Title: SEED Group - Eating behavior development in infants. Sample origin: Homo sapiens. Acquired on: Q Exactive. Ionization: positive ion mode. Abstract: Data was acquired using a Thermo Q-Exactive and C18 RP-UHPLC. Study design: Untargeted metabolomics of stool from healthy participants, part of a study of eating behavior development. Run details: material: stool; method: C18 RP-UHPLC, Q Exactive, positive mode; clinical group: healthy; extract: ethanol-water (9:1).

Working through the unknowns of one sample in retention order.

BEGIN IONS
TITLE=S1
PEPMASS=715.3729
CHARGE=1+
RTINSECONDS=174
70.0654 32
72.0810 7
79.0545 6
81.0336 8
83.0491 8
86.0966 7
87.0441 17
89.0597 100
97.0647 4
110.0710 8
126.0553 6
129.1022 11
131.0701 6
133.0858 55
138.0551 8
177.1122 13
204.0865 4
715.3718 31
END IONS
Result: By mass alone: 89.0597 C4H9O2+, 87.0441 C4H7O2+, 70.0654 C4H8N+. Often a marker: 89.0597 (polyethylene glycol unit), 70.0654 (proline immonium); isomers are possible.

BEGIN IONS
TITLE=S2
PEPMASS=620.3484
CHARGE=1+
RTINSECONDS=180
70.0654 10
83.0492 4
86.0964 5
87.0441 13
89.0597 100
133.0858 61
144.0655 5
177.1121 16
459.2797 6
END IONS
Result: By mass alone: 89.0597 C4H9O2+, 87.0441 C4H7O2+, 70.0654 C4H8N+. Often a marker: 89.0597 (polyethylene glycol unit); isomers are possible. Candidate ion formulas, none certain: C26H54NO15+ (score 0.41, explains 92%).

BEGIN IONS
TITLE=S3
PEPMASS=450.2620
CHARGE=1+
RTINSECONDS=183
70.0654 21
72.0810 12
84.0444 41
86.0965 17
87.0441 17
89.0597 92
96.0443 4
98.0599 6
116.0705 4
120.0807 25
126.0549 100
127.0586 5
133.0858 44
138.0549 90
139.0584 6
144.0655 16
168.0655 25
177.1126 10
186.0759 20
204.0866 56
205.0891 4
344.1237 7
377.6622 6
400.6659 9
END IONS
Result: By mass alone: 138.0549 C7H8NO2+, 126.0549 C6H8NO2+, 89.0597 C4H9O2+. Often a marker: 89.0597 (polyethylene glycol unit); isomers are possible. Candidate ion formulas, none certain: C21H41NO7P+ (score 0.27, explains 90%).

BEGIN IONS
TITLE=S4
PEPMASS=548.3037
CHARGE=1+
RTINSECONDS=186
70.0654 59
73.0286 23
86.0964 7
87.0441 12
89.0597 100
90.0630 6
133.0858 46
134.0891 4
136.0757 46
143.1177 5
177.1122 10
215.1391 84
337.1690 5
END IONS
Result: By mass alone: 136.0757 C8H10NO+, 89.0597 C4H9O2+, 70.0654 C4H8N+. Often a marker: 136.0757 (tyrosine immonium), 89.0597 (polyethylene glycol unit), 70.0654 (proline immonium); isomers are possible.

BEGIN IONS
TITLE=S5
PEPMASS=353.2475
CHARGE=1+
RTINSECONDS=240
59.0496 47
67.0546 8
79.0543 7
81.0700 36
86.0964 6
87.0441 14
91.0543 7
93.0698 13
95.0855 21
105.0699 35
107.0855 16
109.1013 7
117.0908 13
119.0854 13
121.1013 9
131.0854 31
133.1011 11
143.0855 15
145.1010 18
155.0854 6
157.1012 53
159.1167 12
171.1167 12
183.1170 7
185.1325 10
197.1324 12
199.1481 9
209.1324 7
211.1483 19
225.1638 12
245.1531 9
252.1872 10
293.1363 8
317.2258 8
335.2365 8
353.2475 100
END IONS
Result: Precursor loses H2O to 335.2365, 2 H2O to 317.2258. By mass alone: 157.1012 C12H13+, 81.0700 C6H9+, 59.0496 C3H7O+.

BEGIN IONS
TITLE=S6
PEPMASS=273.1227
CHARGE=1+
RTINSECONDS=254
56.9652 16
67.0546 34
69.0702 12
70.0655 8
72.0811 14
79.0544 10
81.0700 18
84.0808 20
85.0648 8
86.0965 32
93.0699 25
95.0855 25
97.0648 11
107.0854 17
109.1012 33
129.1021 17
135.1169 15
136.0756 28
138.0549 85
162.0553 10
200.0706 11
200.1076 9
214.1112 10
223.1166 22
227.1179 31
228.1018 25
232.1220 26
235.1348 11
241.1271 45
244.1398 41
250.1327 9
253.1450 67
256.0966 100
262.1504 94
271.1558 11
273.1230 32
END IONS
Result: Precursor loses NH3 to 256.0966, CH3NO to 228.1018, CH2O2 to 227.1179. Assigned ions: 256.0966 C15H14NO3+, 138.0549 C7H8NO2+, 109.1012 C8H13+, 67.0546 C5H7+. Best ion formula, uncertain: C15H17N2O3+.

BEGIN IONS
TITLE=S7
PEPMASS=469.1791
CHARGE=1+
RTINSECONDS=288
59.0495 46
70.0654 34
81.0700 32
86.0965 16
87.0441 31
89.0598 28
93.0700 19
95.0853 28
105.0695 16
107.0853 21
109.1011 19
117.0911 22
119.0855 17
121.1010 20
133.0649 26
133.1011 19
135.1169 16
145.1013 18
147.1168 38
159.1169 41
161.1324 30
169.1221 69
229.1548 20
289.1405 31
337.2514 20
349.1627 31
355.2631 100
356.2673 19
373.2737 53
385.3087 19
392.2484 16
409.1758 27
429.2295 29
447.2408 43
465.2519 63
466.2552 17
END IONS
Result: Assigned ions: 169.1221 C10H17O2+, 159.1169 C12H15+, 147.1168 C11H15+, 59.0495 C3H7O+. Best ion formula, uncertain: C25H29N2O5S+.

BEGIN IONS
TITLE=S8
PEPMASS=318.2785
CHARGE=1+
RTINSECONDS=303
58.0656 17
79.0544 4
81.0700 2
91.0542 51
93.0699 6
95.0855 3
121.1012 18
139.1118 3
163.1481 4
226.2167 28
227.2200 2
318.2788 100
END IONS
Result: Fragment formulas: 226.2167 C14H28NO+, 121.1012 C9H13+, 91.0542 C7H7+. C21H36NO+; most likely C21H36NO as [M]+. No structure assigned. Likely class: Benzene and substituted derivatives.
Chance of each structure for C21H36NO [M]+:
- CC(=O)CCCCCCCCCC[N+](C)(C)Cc1ccccc1 (in silico) 0.23
- something else 0.77

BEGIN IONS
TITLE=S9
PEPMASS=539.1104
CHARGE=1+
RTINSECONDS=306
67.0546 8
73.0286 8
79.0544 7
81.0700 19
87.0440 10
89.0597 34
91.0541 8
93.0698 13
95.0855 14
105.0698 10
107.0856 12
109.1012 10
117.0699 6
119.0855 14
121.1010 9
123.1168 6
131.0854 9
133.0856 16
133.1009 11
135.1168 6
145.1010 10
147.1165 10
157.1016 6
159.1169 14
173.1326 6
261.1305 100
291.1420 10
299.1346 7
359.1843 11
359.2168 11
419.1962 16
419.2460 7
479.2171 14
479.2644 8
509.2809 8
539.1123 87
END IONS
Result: Main product ions: 261.1305 C13H19F2O3+, 119.0855 C9H11+, 95.0855 C7H11+, 81.0700 C6H9+. Best ion formula, uncertain: C26H24Cl2F3N2O3+.

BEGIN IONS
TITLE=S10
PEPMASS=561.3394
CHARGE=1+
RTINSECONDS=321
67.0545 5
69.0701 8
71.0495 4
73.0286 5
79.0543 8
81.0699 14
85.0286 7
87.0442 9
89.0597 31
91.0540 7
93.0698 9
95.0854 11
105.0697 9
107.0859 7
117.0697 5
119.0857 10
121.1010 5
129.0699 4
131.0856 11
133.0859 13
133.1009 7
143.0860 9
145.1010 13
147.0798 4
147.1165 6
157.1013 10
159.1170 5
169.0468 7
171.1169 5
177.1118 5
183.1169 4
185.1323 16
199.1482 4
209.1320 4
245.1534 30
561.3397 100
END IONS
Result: By mass alone: 145.1010 C11H13+, 89.0597 C4H9O2+, 81.0699 C6H9+. Often a marker: 89.0597 (polyethylene glycol unit); isomers are possible.

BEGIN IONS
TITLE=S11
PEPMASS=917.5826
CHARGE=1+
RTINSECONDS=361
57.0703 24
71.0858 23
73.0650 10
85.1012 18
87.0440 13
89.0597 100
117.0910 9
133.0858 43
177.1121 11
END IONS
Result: Best ion formula, uncertain: C40H89N2O18S+. This ion alone may not settle the call.

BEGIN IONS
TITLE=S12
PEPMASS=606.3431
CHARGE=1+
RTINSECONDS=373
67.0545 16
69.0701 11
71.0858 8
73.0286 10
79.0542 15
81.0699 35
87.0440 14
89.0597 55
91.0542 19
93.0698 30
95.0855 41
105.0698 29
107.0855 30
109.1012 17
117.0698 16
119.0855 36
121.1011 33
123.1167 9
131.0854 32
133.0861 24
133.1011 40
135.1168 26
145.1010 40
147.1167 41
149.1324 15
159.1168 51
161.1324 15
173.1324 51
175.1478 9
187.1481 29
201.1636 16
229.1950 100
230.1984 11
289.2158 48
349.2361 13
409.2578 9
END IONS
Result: By mass alone: 173.1324 C13H17+, 159.1168 C12H15+, 89.0597 C4H9O2+. Often a marker: 89.0597 (polyethylene glycol unit); isomers are possible.

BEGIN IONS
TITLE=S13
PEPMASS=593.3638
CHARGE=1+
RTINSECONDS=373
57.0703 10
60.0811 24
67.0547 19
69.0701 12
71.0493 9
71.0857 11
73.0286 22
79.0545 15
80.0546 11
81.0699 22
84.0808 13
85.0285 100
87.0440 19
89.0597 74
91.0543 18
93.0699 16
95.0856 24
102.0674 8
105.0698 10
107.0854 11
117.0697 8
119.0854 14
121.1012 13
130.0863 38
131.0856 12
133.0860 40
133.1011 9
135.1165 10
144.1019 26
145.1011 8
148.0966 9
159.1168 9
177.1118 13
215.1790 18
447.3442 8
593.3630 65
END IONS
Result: By mass alone: 130.0863 C6H12NO2+, 89.0597 C4H9O2+, 85.0285 C4H5O2+. Often a marker: 89.0597 (polyethylene glycol unit), 85.0285 (the acylcarnitine marker); isomers are possible. Candidate ion formulas, none certain: C28H53N2O11+ (score 0.21, explains 100%).

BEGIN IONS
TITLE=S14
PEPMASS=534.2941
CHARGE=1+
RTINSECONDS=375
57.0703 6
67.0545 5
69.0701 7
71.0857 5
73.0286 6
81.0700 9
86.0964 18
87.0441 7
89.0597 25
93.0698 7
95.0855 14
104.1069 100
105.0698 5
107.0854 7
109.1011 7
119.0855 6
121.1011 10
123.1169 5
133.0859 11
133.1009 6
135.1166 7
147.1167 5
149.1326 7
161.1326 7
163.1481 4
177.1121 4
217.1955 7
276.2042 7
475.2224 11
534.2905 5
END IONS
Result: Tentatively the lipid LPC 16:0 (C24H50NO7P, [M+K]+).

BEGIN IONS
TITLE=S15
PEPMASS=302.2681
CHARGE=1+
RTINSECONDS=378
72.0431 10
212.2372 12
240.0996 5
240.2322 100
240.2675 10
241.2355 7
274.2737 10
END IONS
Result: Precursor loses CO to 274.2737. Candidate ion formulas, none certain: C17H36NO3+ (score 0.14, explains 35%).

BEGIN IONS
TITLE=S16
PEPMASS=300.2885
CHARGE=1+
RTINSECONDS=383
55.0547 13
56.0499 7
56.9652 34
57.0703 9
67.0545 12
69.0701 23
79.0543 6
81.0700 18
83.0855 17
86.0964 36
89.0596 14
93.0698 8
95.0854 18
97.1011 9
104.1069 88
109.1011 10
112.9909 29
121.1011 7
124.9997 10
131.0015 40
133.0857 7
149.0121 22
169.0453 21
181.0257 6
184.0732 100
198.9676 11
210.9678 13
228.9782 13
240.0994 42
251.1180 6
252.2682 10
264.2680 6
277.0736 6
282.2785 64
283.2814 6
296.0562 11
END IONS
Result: Precursor loses H2O to 282.2785. By mass alone: 104.1069 C5H14NO+, 86.0964 C5H12N+, 69.0701 C5H9+. Often a marker: 104.1069 (choline); isomers are possible.
